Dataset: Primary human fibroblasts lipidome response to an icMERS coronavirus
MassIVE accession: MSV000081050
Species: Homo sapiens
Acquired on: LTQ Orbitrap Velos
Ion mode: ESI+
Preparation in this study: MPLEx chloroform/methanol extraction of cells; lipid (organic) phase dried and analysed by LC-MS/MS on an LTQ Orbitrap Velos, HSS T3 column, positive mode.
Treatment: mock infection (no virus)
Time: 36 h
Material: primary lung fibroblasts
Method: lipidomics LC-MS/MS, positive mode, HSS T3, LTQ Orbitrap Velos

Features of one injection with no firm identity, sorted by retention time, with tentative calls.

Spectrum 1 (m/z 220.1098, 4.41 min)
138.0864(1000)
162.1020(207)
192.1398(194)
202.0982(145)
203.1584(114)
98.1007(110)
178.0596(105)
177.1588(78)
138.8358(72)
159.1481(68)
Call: Losses from the precursor: H2O to 202.0982.

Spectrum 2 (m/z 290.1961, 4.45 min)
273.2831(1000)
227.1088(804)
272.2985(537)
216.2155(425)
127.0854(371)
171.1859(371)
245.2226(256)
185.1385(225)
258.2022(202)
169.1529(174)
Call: By mass alone: 171.1859 C10H23N2+.

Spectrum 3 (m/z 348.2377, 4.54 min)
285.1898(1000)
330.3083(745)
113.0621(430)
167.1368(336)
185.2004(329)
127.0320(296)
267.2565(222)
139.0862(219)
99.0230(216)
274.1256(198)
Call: Ion formula probably C17H34NO6+. This scan alone may not settle the call. Some main peaks are unassigned, so the spectrum may be mixed.

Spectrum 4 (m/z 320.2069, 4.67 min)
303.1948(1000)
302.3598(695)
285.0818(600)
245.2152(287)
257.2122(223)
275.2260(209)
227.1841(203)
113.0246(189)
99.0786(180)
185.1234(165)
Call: Ion formula probably C15H30NO6+. This scan alone may not settle the call. Some main peaks are unassigned, so the spectrum may be mixed.

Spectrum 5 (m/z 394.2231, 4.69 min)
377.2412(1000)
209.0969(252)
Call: Ion formula probably C21H32NO6+. This scan alone may not settle the call. Some main peaks are unassigned, so the spectrum may be mixed.

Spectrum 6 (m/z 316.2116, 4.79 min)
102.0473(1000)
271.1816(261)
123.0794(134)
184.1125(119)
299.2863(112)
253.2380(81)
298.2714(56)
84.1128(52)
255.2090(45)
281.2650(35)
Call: Likely formula C16H29NO5 ([M+H]+, ion C16H30NO5+). This scan alone may not settle the call. Estimated probability 0.85.
Annotated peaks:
- 184.1125 = C13H14N+
- 123.0794 = C8H11O+
- 102.0473 = C8H6+•
Structure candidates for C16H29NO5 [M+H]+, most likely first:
- COC(=O)CCC(=O)OCCN1C(C)(C)CC(O)CC1(C)C, p=0.09
- CC1(C)CC(OC(=O)CCCC(=O)O)CC(C)(C)N1CCO (in silico), p=0.03
- not listed, p=0.88

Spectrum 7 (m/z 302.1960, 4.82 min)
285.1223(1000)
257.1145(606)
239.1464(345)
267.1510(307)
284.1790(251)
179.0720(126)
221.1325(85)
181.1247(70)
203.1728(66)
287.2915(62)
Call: Ion formula probably C15H28NO5+. Some main peaks are unassigned, so the spectrum may be mixed.

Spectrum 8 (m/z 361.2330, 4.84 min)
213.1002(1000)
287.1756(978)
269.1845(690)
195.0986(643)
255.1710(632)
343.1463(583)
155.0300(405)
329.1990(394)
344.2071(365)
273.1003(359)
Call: Losses from the precursor: NH3 to 344.2071.

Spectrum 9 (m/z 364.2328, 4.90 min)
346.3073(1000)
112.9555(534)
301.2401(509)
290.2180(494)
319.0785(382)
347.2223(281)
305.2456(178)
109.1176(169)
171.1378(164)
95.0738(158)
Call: By mass alone: 171.1378 C10H19O2+.

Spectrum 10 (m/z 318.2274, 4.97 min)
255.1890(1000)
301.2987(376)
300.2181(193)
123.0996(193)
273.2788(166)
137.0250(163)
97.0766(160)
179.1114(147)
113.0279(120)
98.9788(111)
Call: Losses from the precursor: H2O to 300.2181. By mass alone: 97.0766 C5H9N2+.

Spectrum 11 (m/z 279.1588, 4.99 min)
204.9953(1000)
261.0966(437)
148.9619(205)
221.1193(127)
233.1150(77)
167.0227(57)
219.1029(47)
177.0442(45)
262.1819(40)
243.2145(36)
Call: The ion is C16H23O4+. This scan alone may not settle the call. Some main peaks are unassigned, so the spectrum may be mixed.

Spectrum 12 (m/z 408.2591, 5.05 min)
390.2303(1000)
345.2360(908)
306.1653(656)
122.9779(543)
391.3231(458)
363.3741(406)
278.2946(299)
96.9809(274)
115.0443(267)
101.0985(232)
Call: Ion formula probably C19H38NO8+. This scan alone may not settle the call. Some main peaks are unassigned, so the spectrum may be mixed.

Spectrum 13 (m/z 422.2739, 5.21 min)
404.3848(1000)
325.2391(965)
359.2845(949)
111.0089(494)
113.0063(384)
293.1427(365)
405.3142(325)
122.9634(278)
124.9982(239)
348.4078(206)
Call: Unassigned.

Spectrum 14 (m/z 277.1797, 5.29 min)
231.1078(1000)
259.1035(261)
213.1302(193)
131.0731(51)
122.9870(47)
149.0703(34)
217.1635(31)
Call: The ion is C17H25O3+. This scan alone may not settle the call. Some main peaks are unassigned, so the spectrum may be mixed.

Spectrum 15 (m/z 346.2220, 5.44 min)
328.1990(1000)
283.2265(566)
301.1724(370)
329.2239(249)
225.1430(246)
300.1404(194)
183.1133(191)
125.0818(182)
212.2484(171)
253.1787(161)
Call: By mass alone: 125.0818 C5H9N4+.

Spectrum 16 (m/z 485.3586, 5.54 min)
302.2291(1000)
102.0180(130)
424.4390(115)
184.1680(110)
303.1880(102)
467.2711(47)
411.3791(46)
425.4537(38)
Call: The ion is C26H49N2O6+. This scan alone may not settle the call. Some main peaks are unassigned, so the spectrum may be mixed.

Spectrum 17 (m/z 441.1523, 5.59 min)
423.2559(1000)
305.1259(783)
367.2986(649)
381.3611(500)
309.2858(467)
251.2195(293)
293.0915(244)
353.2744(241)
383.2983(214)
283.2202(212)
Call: Ion formula probably C22H26NaO8+. This scan alone may not settle the call. Some main peaks are unassigned, so the spectrum may be mixed.

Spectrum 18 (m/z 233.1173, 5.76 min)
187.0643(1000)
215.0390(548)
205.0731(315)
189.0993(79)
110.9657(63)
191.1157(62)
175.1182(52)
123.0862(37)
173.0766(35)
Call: The ion is C14H17O3+. This scan alone may not settle the call. Some main peaks are unassigned, so the spectrum may be mixed.

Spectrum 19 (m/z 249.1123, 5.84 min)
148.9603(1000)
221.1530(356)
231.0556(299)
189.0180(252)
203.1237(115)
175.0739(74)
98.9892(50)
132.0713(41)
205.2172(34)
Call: The ion is C14H17O4+. This scan alone may not settle the call. Some main peaks are unassigned, so the spectrum may be mixed.

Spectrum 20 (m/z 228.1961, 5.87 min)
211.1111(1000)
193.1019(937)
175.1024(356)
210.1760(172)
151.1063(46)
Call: Ion formula probably C13H26NO2+. This scan alone may not settle the call. Some main peaks are unassigned, so the spectrum may be mixed.

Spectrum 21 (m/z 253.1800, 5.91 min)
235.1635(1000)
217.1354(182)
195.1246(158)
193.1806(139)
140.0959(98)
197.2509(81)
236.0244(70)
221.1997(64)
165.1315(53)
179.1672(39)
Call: The ion is C15H25O3+. This scan alone may not settle the call. Some main peaks are unassigned, so the spectrum may be mixed.

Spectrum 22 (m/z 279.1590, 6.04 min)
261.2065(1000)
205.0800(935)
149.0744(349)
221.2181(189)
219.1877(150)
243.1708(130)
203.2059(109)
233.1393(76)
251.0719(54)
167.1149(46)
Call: The ion is C16H23O4+. This scan alone may not settle the call. Some main peaks are unassigned, so the spectrum may be mixed.

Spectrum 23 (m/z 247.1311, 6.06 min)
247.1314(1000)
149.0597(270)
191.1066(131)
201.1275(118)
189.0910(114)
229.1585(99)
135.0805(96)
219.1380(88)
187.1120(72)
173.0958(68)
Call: Ion formula probably C15H19O3+. Estimated probability 0.89.
Annotated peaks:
- 247.1314 = precursor
- 219.1380 = C14H19O2+
- 201.1275 = C14H17O+
- 191.1066 = C12H15O2+
- 189.0910 = C12H13O2+
- 187.1120 = C13H15O+
- 173.0958 = C12H13O+
- 149.0597 = C9H9O2+
- 135.0805 = C9H11O+

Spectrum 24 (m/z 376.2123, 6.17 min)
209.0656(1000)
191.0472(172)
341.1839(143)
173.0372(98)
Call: The ion is C21H30NO5+. This scan alone may not settle the call. Some main peaks are unassigned, so the spectrum may be mixed.

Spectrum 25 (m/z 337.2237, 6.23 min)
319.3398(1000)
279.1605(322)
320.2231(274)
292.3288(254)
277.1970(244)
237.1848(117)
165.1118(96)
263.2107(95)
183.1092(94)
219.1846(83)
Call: Ion formula probably C17H29N4O3+. This scan alone may not settle the call. Some main peaks are unassigned, so the spectrum may be mixed.

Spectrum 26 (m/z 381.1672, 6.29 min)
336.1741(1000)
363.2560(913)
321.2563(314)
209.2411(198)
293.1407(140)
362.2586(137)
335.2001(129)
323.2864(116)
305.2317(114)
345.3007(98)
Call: Ion formula probably C21H26NaO5+. This ion alone may not settle the call.

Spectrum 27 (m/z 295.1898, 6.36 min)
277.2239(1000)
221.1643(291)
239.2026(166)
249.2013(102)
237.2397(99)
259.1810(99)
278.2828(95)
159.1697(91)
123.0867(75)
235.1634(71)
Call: The ion is C17H27O4+. This scan alone may not settle the call. Some main peaks are unassigned, so the spectrum may be mixed.

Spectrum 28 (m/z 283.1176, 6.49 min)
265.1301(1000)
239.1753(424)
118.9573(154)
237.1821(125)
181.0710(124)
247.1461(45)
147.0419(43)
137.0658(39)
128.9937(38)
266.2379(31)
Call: Ion formula probably C14H19O6+. This scan alone may not settle the call. Some main peaks are unassigned, so the spectrum may be mixed.

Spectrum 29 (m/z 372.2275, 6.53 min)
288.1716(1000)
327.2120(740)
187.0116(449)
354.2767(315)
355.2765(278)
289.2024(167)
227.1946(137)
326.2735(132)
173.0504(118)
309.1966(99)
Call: Ion formula probably C21H30N3O3+. Some main peaks are unassigned, so the spectrum may be mixed.

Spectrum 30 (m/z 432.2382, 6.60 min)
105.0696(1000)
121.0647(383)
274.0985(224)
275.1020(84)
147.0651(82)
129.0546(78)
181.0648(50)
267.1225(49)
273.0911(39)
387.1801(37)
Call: Ion formula probably C24H34NO6+. Estimated probability 0.85.
Annotated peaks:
- 267.1225 = C14H19O5+
- 181.0648 = C13H9O+
- 147.0651 = C6H11O4+
- 129.0546 = C6H9O3+
- 121.0647 = C8H9O+
- 105.0696 = C8H9+
